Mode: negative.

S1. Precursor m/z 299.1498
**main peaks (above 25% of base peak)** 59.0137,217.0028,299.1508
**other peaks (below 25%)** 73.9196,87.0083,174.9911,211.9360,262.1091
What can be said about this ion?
Ion formula probably C15H23O6-. This scan alone may not settle the call. The spectrum may be mixed. Retention time: 19.5 min. CE 30.

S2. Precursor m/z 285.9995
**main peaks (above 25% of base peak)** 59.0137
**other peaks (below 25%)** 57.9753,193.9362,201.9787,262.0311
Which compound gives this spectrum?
Tentative formulas, best first: C14H8NO2S2- 0.62. If right, neutral C14H9NO2S2, [M-H]-. The spectrum may be mixed. Retention time: 19.5 min. CE 30.

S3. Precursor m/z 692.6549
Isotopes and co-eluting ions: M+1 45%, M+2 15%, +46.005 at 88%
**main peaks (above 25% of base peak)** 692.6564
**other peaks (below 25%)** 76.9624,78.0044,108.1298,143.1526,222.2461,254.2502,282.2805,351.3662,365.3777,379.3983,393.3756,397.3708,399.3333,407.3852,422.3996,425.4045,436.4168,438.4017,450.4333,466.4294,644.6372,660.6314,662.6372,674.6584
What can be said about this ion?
Fragments: 660.6314 C43H82NO3-, 436.4168 C28H54NO2-, 422.3996 C27H52NO2-, 365.3777 C25H49O-, 282.2805 C18H36NO-. Composition C44H86NO4-; not identified further. Retention time: 19.5 min. CE 30.

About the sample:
Species: Caenorhabditis elegans
Acquired on: Thermo Orbitrap ID-X Tribrid
This injection: time: day 1 adult; material: whole worms (day 1 adults); genotype: wild type; method: negative mode lipidomics, C18; medium: NGM plates with OP50, 51 mM NaCl; chromatography: Reversed phase; Thermo Accucore Vanquish C18+ UHPLC (100 x 2.1mm, 1.5um)
Study: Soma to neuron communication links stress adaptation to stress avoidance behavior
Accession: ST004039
